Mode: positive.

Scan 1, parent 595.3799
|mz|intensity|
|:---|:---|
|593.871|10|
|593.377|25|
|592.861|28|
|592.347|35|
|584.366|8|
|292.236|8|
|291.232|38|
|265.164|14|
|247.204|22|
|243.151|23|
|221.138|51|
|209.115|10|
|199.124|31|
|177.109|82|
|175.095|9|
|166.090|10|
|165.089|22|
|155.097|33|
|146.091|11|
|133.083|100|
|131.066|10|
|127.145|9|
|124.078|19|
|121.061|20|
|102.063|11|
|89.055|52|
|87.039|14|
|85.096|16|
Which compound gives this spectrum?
Ion formula probably C31H56NaO9+. This scan alone may not settle the call. Elutes at 4.7 min.

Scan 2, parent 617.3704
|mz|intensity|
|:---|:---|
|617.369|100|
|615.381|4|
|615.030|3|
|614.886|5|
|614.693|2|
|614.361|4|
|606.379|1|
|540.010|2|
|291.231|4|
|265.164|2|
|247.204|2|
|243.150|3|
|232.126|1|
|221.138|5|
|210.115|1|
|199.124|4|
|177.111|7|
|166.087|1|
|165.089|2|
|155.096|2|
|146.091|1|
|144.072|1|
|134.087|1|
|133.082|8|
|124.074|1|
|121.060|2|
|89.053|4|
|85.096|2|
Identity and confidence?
Ion formula probably C28H57O14+. This scan alone may not settle the call. Elutes at 4.7 min.

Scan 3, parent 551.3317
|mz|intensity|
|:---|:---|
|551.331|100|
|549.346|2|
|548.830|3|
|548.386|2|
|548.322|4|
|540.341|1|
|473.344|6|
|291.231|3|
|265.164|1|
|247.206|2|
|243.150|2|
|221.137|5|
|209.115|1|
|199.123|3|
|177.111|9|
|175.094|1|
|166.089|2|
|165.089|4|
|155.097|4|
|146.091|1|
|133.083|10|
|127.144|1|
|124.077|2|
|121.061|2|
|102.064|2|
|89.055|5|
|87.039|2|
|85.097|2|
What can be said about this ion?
By mass alone: 124.077 C7H10NO+. Elutes at 4.7 min.

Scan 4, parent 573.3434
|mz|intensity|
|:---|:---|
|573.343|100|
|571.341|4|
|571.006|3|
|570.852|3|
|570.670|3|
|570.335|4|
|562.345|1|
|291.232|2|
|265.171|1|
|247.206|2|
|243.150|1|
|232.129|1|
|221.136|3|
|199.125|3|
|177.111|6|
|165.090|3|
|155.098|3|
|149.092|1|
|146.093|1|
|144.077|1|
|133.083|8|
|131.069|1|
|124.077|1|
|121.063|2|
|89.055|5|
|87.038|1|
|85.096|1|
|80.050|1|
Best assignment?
By mass alone: 80.050 C5H6N+. Elutes at 4.7 min.

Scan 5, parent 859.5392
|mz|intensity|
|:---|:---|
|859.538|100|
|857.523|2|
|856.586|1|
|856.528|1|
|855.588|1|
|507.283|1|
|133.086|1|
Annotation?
Ion formula probably C43H80NaO15+. This scan alone may not settle the call. Elutes at 4.7 min.

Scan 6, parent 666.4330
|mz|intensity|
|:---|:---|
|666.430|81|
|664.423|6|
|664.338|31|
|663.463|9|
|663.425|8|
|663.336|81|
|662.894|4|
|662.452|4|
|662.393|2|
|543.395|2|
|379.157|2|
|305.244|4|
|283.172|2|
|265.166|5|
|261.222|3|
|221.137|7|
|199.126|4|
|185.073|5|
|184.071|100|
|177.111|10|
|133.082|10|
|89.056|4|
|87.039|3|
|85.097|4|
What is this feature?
A weak lead: PC 25:1;O2, C33H64NO10P, [M+H]+. Elutes at 4.7 min.

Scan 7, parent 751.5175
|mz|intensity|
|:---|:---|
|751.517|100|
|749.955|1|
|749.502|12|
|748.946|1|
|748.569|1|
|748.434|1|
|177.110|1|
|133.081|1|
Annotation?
Composition C37H76NaO13+; not identified further. This ion alone may not settle the call. Elutes at 4.8 min.

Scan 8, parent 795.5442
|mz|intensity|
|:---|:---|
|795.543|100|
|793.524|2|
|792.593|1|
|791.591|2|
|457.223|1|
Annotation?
Ion formula probably C39H80NaO14+. This ion alone may not settle the call. Elutes at 4.8 min.

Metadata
Sample origin: Homo sapiens
Acquired on: maXis
Clinical group: healthy
Material: skin
Dataset: DrugMetabolism
Keywords: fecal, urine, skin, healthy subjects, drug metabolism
